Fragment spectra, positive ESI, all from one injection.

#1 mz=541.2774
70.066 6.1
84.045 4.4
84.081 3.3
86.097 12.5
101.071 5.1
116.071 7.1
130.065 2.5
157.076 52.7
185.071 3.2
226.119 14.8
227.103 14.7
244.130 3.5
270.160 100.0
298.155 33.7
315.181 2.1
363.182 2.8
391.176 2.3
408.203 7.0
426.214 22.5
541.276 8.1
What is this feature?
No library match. Formula candidates: C27H37N6O6+, score 0.22. Small ions: 157.076 C10H9N2+, 116.071 C5H10NO2+, 101.071 C4H9N2O+, 86.097 C5H12N+, 70.066 C4H8N+. Eluted at 2.6 min.

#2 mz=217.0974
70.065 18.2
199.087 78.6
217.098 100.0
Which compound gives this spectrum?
Ion C12H13N2O2+, likely [M+H]+ of C12H12N2O2; structure open. Eluted at 2.4 min.
Annotated peaks: 217.098: precursor; 199.087: C12H11N2O+ (loss of H2O); 70.065: C4H8N+

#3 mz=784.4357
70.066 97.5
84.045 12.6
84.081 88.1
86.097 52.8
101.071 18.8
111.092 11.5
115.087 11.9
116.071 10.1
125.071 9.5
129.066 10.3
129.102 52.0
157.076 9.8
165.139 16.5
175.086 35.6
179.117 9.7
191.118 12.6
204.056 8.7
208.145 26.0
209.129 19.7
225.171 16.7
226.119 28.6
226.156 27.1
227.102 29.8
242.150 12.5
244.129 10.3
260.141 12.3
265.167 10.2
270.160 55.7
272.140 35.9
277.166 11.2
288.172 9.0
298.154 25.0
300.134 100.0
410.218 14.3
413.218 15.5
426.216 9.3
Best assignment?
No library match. Formula: undetermined. Small ions: 165.139 C10H17N2+, 157.076 C10H9N2+, 129.102 C6H13N2O+, 129.066 C5H9N2O2+, 125.071 C6H9N2O+, 116.071 C5H10NO2+, 115.087 C5H11N2O+, 111.092 C6H11N2+, 101.071 C4H9N2O+, 86.097 C5H12N+, 84.081 C5H10N+, 84.045 C4H6NO+, 70.066 C4H8N+. Eluted at 2.6 min.

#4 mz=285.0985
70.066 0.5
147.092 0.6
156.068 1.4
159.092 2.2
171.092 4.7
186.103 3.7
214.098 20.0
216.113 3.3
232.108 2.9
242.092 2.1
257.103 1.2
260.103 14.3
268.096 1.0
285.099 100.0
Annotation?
Ion formula probably C14H13N4O3+. This ion alone may not settle the call. Eluted at 2.7 min.
Annotated peaks: 285.099: precursor; 257.103: C13H13N4O2+ (loss of CO); 242.092: C13H12N3O2+ (loss of HNCO); 214.098: C12H12N3O+ (loss of C2HNO2); 186.103: C11H12N3+ (loss of C3HNO3); 171.092: C11H11N2+; 159.092: C10H11N2+

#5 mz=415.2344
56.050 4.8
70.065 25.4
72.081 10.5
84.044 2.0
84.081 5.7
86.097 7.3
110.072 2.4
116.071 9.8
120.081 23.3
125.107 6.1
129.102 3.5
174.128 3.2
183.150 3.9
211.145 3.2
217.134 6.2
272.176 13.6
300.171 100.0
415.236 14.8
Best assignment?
[M+H]+ of C22H30N4O4; a weak lead is CCC(C)C(NC(=O)C1CCCN1)C(=O)NC(Cc1c[nH]c2ccccc12)C(=O)O or something close to it. This scan alone may not settle the call. Eluted at 3.1 min.
Annotated peaks: 415.236: precursor; 300.171: C17H22N3O2+; 272.176: C16H22N3O+; 217.134: C13H17N2O+; 125.107: C7H13N2+; 120.081: C8H10N+; 116.071: C5H10NO2+; 86.097: C5H12N+; 84.081: C5H10N+; 72.081: C4H10N+; 70.065: C4H8N+; 56.050: C3H6N+
Structure candidates for C22H30N4O4 [M+H]+, most likely first: CC(C)CC(NC(=O)C1CCCN1)C(=O)NC(Cc1c[nH]c2ccccc12)C(=O)O (0.19); CCC(C)C(NC(=O)C1CCCN1)C(=O)NC(Cc1c[nH]c2ccccc12)C(=O)O (0.08); none of these (0.73)

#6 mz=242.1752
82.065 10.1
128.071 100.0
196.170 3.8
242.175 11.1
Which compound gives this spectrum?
Ion C13H24NO3+, likely [M+H]+ of C13H23NO3; structure open. Eluted at 2.6 min.
Annotated peaks: 242.175: precursor; 128.071: C6H10NO2+; 82.065: C5H8N+

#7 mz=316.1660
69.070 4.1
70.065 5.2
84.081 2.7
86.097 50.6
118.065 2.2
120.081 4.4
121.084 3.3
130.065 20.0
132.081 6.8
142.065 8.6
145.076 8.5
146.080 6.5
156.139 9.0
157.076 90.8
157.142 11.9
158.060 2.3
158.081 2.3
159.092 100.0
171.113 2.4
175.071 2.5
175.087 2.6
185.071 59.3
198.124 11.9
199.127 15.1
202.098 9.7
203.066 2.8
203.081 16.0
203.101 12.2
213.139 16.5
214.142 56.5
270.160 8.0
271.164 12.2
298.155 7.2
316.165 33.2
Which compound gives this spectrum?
Composition C17H22N3O3+; not identified further. This scan alone may not settle the call. Eluted at 2.9 min.
Annotated peaks: 316.165: precursor; 298.155: C17H20N3O2+ (loss of H2O); 270.160: C16H20N3O+ (loss of CH2O2); 213.139: C14H17N2+; 203.081: C11H11N2O2+; 202.098: C11H12N3O+; 198.124: C9H16N3O2+; 185.071: C11H9N2O+; 159.092: C10H11N2+; 157.076: C10H9N2+; 156.139: C9H18NO+; 145.076: C9H9N2+; 142.065: C10H8N+; 132.081: C9H10N+; 130.065: C9H8N+; 120.081: C8H10N+; 86.097: C5H12N+; 70.065: C4H8N+; 69.070: C5H9+

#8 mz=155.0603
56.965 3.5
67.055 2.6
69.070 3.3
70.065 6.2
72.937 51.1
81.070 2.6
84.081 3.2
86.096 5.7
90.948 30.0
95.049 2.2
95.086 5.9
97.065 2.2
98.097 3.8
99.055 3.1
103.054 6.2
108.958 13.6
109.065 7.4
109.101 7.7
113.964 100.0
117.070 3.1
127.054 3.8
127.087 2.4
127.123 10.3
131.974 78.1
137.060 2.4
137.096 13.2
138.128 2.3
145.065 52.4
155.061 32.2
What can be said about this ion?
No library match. Formula: undetermined. Eluted at 2.5 min.

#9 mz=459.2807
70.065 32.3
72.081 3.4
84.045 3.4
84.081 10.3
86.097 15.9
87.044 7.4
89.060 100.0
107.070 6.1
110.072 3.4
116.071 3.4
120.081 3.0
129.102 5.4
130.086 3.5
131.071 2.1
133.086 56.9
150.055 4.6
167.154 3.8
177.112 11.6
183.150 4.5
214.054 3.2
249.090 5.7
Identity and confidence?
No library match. Formula: undetermined. Small ions: 133.086 C6H13O3+, 129.102 C6H13N2O+, 107.070 C4H11O3+, 89.060 C4H9O2+, 87.044 C4H7O2+, 86.097 C5H12N+, 84.081 C5H10N+, 70.065 C4H8N+. Eluted at 2.8 min.

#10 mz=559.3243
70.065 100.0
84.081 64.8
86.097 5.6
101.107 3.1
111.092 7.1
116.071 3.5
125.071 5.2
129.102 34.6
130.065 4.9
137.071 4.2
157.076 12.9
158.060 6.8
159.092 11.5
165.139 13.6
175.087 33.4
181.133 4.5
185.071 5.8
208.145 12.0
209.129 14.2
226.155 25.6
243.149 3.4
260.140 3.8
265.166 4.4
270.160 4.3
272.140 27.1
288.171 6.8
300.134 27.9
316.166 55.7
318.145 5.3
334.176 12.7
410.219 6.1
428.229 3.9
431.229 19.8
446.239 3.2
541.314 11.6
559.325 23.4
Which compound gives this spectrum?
Ion formula probably C28H43N6O6+. Eluted at 2.9 min.
Annotated peaks: 559.325: precursor; 541.314: C28H41N6O5+ (loss of H2O); 431.229: C22H31N4O5+; 410.219: C22H28N5O3+; 334.176: C17H24N3O4+; 318.145: C16H20N3O4+; 316.166: C17H22N3O3+; 300.134: C16H18N3O3+; 288.171: C16H22N3O2+; 272.140: C15H18N3O2+; 270.160: C16H20N3O+; 265.166: C13H21N4O2+; 226.155: C11H20N3O2+; 209.129: C11H17N2O2+; 208.145: C11H18N3O+; 185.071: C11H9N2O+; 181.133: C10H17N2O+; 175.087: C10H11N2O+; 165.139: C10H17N2+; 159.092: C10H11N2+; 158.060: C10H8NO+; 157.076: C10H9N2+; 137.071: C7H9N2O+; 130.065: C9H8N+; 129.102: C6H13N2O+; 125.071: C6H9N2O+; 111.092: C6H11N2+; 86.097: C5H12N+; 84.081: C5H10N+; 70.065: C4H8N+

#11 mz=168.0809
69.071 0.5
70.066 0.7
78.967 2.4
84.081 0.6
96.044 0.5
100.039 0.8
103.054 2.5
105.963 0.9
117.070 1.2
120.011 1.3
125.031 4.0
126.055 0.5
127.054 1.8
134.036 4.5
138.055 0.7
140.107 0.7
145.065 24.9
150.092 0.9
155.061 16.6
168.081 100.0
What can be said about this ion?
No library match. Formula: undetermined. Small ions: 127.054 C10H7+. Eluted at 2.4 min.

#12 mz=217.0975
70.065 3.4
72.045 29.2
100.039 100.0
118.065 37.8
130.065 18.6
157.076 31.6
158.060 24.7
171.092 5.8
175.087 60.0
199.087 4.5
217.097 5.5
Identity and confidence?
[M+H]+ of C12H12N2O2; best candidate, uncertain: N-Acetyl-beta-oxotryptamine, CC(=O)NCC(=O)c1c[nH]c2ccccc12. Eluted at 2.8 min.
Annotated peaks: 217.097: precursor; 199.087: C12H11N2O+ (loss of H2O); 175.087: C10H11N2O+ (loss of C2H2O); 171.092: C11H11N2+ (loss of CH2O2); 158.060: C10H8NO+ (loss of C2H5NO); 157.076: C10H9N2+ (loss of C2H4O2); 130.065: C9H8N+ (loss of C3H5NO2); 118.065: C8H8N+ (loss of C4H5NO2); 100.039: C4H6NO2+; 72.045: C3H6NO+
Structure candidates for C12H12N2O2 [M+H]+, most likely first: N-Acetyl-beta-oxotryptamine, CC(=O)NCC(=O)c1c[nH]c2ccccc12 (0.70); N-[(1S)-1-(1H-indol-3-yl)-2-oxoethyl]acetamide, CC(=O)NC(C=O)c1c[nH]c2ccccc12 (0.04); none of these (0.26)

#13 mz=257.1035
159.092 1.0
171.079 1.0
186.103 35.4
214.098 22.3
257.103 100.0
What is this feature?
[M+H]+ of C13H12N4O2, probably Lumiflavin, Cc1cc2nc3c(O)nc(=O)nc-3n(C)c2cc1C. Eluted at 2.8 min.
Annotated peaks: 257.103: precursor; 214.098: C12H12N3O+ (loss of HNCO); 186.103: C11H12N3+ (loss of C2HNO2)
Structure candidates for C13H12N4O2 [M+H]+, most likely first: Lumiflavin, Cc1cc2nc3c(O)nc(=O)nc-3n(C)c2cc1C (0.82); none of these (0.18)

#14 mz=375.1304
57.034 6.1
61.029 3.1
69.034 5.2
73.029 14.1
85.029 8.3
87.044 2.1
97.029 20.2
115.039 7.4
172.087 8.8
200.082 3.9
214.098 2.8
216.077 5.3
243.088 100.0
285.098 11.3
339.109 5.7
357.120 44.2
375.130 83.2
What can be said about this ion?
Ion C17H19N4O6+, likely [M+H]+ of C17H18N4O6; structure open. Eluted at 2.6 min.
Annotated peaks: 375.130: precursor; 357.120: C17H17N4O5+ (loss of H2O); 339.109: C17H15N4O4+ (loss of 2 H2O); 285.098: C14H13N4O3+ (loss of C3H6O3); 243.088: C12H11N4O2+; 216.077: C11H10N3O2+; 172.087: C10H10N3+; 115.039: C5H7O3+; 97.029: C5H5O2+; 85.029: C4H5O2+; 73.029: C3H5O2+; 69.034: C4H5O+; 57.034: C3H5O+
Structure candidates for C17H18N4O6 [M+H]+, most likely first: Vitamin B2 aldehyde, Cc1cc2nc3c(=O)[nH]c(=O)nc-3n(CC(O)C(O)C(O)C=O)c2cc1C (0.30); Cc1cc2nc3c(=O)[nH]c(=O)nc-3n(CC3OC(O)C(O)C3O)c2cc1C (0.14); none of these (0.56)

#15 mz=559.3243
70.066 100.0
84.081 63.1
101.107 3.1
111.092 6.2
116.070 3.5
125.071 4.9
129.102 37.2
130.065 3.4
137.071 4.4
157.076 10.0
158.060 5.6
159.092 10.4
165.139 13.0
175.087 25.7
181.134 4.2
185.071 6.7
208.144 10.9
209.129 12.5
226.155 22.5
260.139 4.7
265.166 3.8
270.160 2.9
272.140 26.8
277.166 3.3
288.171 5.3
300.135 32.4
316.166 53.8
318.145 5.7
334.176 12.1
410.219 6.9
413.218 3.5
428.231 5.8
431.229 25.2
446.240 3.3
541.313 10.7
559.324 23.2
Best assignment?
Ion formula probably C28H43N6O6+. Eluted at 2.4 min.
Annotated peaks: 559.324: precursor; 541.313: C28H41N6O5+ (loss of H2O); 431.229: C22H31N4O5+; 428.231: C22H30N5O4+; 410.219: C22H28N5O3+; 334.176: C17H24N3O4+; 318.145: C16H20N3O4+; 316.166: C17H22N3O3+; 300.135: C16H18N3O3+; 288.171: C16H22N3O2+; 272.140: C15H18N3O2+; 260.139: C14H18N3O2+; 226.155: C11H20N3O2+; 209.129: C11H17N2O2+; 208.144: C11H18N3O+; 185.071: C11H9N2O+; 181.134: C10H17N2O+; 175.087: C10H11N2O+; 165.139: C10H17N2+; 159.092: C10H11N2+; 158.060: C10H8NO+; 157.076: C10H9N2+; 137.071: C7H9N2O+; 129.102: C6H13N2O+; 125.071: C6H9N2O+; 111.092: C6H11N2+; 84.081: C5H10N+; 70.066: C4H8N+

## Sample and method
Source given for the study: Bacteria
MS platform: Q Exactive
Run details: treatment: iron added; strain: JB182
Dataset: Cheese culture extracts 20190516
Tags: cheese, bacteria, siderophore
Repository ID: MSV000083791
